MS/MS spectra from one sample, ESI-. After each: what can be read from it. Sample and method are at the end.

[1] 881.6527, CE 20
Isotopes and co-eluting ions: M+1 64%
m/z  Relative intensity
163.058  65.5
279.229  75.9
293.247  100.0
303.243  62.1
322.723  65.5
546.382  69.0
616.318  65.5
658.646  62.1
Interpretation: Tentative composition C54H89O9-. This scan alone may not settle the call. Elutes at 339 s.

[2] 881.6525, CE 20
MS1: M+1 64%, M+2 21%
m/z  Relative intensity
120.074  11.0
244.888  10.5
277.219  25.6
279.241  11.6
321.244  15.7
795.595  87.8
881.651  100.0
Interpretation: [M+HCOO]- of C53H88O7; a weak lead is CCC=CCC=CCC=CCCCCCCCC(=O)OCC1OC(OC2CCC3(C)C(=CCC4C3CCC3(C)C(C(C)CCC(CC)C(C)C)CCC43)C2)C(O)C(O)C1O or something close to it. This scan alone may not settle the call. Confidence 0.67. Elutes at 339 s.
Ranked candidates for C53H88O7 [M+HCOO]-: CCC=CCC=CCC=CCCCCCCCC(=O)OCC1OC(OC2CCC3(C)C(=CCC4C3CCC3(C)C(C(C)CCC(CC)C(C)C)CCC43)C2)C(O)C(O)C1O: 0.27; none of these: 0.73
Assigned peaks: 277.219 = C18H29O2-; 321.244 = C20H33O3-; 795.595 = C53H79O5-; 881.651 = C54H89O9- (precursor)

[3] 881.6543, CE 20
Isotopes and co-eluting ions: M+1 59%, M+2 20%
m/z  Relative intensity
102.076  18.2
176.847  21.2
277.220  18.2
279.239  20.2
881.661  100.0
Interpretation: Tentative composition C54H89O9-. Elutes at 340 s.

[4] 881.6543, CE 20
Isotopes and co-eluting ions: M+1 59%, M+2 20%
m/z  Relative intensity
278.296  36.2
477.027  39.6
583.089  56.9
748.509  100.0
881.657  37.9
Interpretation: Tentative composition C54H89O9-. This scan alone may not settle the call. Some main peaks are unassigned, so the spectrum may be mixed. Elutes at 340 s.

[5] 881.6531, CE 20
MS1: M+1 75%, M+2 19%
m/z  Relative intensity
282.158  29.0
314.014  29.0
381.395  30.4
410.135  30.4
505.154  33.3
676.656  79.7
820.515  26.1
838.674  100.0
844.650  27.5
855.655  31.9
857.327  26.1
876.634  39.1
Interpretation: Tentative composition C54H89O9-. This scan alone may not settle the call. Some main peaks are unassigned, so the spectrum may be mixed. Elutes at 340 s.

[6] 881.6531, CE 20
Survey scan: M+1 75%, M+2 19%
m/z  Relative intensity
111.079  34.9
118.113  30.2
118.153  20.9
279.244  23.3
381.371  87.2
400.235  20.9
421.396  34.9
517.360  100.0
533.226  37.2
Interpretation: Tentative composition C54H89O9-. This scan alone may not settle the call. Some main peaks are unassigned, so the spectrum may be mixed. Elutes at 341 s.

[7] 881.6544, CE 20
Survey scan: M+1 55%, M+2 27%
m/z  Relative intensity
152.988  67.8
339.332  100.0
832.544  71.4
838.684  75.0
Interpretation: Tentative composition C54H89O9-. This scan alone may not settle the call. Elutes at 341 s.

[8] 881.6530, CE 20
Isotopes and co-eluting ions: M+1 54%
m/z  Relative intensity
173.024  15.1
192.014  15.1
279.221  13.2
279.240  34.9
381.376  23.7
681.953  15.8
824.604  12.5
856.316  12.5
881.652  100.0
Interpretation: Tentative composition C54H89O9-. This scan alone may not settle the call. Elutes at 341 s.

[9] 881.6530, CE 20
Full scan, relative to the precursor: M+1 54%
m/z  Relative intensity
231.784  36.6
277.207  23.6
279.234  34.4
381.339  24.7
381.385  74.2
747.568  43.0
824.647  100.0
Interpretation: [M+HCOO]- of C53H88O7; a weak lead is CCCCCC=CCC=CCCCCCCCC(=O)OCC1OC(OC2CCC3(C)C(=CCC4C3CCC3(C)C(C(C)C=CC(CC)C(C)C)CCC43)C2)C(O)C(O)C1O or something close to it. This scan alone may not settle the call. Confidence 0.69. Elutes at 342 s.
Ranked candidates for C53H88O7 [M+HCOO]-: CCCCCC=CCC=CCCCCCCCC(=O)OCC1OC(OC2CCC3(C)C(=CCC4C3CCC3(C)C(C(C)C=CC(CC)C(C)C)CCC43)C2)C(O)C(O)C1O: 0.08; CC=C(CCC(C)C1CCC2C3CC=C4CC(OC5OC(COC(=O)CCCCCCCC=CCC=CCCCCC)C(O)C(O)C5O)CCC4(C)C3CCC12C)C(C)C: 0.03; none of these: 0.89
Assigned peaks: 279.234 = C18H31O2-; 381.339 = C24H45O3-; 747.568 = C52H75O3-

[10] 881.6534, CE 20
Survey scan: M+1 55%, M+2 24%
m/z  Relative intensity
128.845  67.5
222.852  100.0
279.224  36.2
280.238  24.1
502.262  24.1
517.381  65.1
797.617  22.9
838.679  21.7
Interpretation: Tentative composition C54H89O9-. This scan alone may not settle the call. Some main peaks are unassigned, so the spectrum may be mixed. Elutes at 342 s.

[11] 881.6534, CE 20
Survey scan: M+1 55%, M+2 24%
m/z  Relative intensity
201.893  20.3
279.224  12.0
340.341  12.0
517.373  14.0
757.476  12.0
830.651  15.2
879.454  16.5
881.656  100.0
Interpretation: Tentative composition C54H89O9-. This scan alone may not settle the call. Elutes at 342 s.

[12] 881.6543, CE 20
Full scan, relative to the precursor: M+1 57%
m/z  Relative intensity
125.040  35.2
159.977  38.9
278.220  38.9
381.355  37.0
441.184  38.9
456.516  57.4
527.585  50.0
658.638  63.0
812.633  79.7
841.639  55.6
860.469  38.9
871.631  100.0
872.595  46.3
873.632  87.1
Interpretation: Tentative composition C54H89O9-. This scan alone may not settle the call. Elutes at 343 s.

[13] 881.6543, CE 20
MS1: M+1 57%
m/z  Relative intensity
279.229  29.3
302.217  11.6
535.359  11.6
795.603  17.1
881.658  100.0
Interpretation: Tentative composition C54H89O9-. This scan alone may not settle the call. Elutes at 343 s.

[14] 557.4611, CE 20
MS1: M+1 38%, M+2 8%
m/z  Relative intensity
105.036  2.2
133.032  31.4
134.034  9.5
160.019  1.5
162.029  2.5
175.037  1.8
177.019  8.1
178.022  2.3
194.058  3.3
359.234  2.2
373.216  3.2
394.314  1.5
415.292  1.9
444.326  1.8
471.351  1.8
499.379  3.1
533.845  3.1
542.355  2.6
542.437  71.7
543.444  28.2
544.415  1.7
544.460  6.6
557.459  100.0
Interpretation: C36H61O4-; most likely C36H62O4 as [M-H]-. No structure assigned. Class: Cinnamic acids and derivatives. This scan alone may not settle the call. Confidence 0.92. Elutes at 349 s.
Ranked candidates for C36H62O4 [M-H]-: hexacosyl (E)-3-(4-hydroxy-3-methoxyphenyl)prop-2-enoate, CCCCCCCCCCCCCCCCCCCCCCCCCCOC(=O)C=Cc1ccc(O)c(OC)c1: 0.43; hexacosyl (E)-3-(3-hydroxy-4-methoxyphenyl)prop-2-enoate, CCCCCCCCCCCCCCCCCCCCCCCCCCOC(=O)C=Cc1ccc(OC)c(O)c1: 0.03; none of these: 0.54
Assigned peaks: 177.019 = C9H5O4-; 499.379 = C32H51O4-; 543.444 = C35H59O4-; 557.459 = C36H61O4- (precursor)

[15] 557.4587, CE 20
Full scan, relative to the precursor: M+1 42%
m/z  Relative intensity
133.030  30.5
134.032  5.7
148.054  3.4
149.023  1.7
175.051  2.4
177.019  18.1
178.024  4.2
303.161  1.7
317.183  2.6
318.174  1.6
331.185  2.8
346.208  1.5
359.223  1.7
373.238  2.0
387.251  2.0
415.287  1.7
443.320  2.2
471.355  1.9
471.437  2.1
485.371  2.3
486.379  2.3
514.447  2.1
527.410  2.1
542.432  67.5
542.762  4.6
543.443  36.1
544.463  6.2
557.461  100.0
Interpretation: C36H61O4-; most likely C36H62O4 as [M-H]-. No structure assigned. Class: Cinnamic acids and derivatives. This scan alone may not settle the call. Confidence 0.92. Elutes at 350 s.
Ranked candidates for C36H62O4 [M-H]-: hexacosyl (E)-3-(4-hydroxy-3-methoxyphenyl)prop-2-enoate, CCCCCCCCCCCCCCCCCCCCCCCCCCOC(=O)C=Cc1ccc(O)c(OC)c1: 0.43; hexacosyl (E)-3-(3-hydroxy-4-methoxyphenyl)prop-2-enoate, CCCCCCCCCCCCCCCCCCCCCCCCCCOC(=O)C=Cc1ccc(OC)c(O)c1: 0.03; none of these: 0.54
Assigned peaks: 133.030 = C8H5O2-; 177.019 = C9H5O4-; 543.443 = C35H59O4-; 557.461 = C36H61O4- (precursor)

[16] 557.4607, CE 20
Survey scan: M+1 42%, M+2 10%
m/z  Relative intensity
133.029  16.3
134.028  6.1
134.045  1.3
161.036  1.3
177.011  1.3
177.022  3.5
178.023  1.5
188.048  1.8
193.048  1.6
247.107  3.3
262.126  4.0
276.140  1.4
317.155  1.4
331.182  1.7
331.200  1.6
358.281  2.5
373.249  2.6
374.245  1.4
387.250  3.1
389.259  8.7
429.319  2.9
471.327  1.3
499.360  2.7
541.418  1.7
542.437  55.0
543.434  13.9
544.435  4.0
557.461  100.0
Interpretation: C36H61O4-; most likely C36H62O4 as [M-H]-. No structure assigned. Class: Cinnamic acids and derivatives. This scan alone may not settle the call. Confidence 0.92. Elutes at 352 s.
Ranked candidates for C36H62O4 [M-H]-: hexacosyl (E)-3-(4-hydroxy-3-methoxyphenyl)prop-2-enoate, CCCCCCCCCCCCCCCCCCCCCCCCCCOC(=O)C=Cc1ccc(O)c(OC)c1: 0.43; hexacosyl (E)-3-(3-hydroxy-4-methoxyphenyl)prop-2-enoate, CCCCCCCCCCCCCCCCCCCCCCCCCCOC(=O)C=Cc1ccc(OC)c(O)c1: 0.03; none of these: 0.54
Assigned peaks: 133.029 = C8H5O2-; 557.461 = C36H61O4- (precursor)

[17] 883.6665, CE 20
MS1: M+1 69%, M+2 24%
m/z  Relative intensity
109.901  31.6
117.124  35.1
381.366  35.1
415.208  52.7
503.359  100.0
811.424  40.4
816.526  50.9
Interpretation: Tentative composition C54H91O9-. This scan alone may not settle the call. Elutes at 357 s.

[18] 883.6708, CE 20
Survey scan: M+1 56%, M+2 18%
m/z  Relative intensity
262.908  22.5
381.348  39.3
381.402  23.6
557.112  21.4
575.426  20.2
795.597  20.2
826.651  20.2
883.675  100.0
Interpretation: Tentative composition C54H91O9-. This scan alone may not settle the call. Some main peaks are unassigned, so the spectrum may be mixed. Elutes at 358 s.

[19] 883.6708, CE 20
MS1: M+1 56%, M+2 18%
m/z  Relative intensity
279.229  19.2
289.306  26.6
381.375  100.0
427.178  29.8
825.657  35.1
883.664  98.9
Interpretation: Likely CCCCCC=CCC=CCCCCCCCC(=O)OCC1OC(OC2CCC3(C)C(=CCC4C3CCC3(C)C(C(C)CCC(CC)C(C)C)CCC43)C2)C(O)C(O)C1O or a close isomer (C53H90O7, [M+HCOO]-). This scan alone may not settle the call. Confidence 0.72. Elutes at 358 s.
Ranked candidates for C53H90O7 [M+HCOO]-: CCCCCC=CCC=CCCCCCCCC(=O)OCC1OC(OC2CCC3(C)C(=CCC4C3CCC3(C)C(C(C)CCC(CC)C(C)C)CCC43)C2)C(O)C(O)C1O: 0.72; none of these: 0.28
Assigned peaks: 381.375 = C25H49O2-; 427.178 = C24H27O7-; 825.657 = C52H89O7-; 883.664 = C54H91O9- (precursor)

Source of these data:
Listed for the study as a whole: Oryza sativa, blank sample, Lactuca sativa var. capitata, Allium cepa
Instrument: Waters Xevo G2 Q-Tof
Sample metadata: organism: Solanum tuberosum; tissue: subterranean tuber epidermis; cultivar: Danshaku
Data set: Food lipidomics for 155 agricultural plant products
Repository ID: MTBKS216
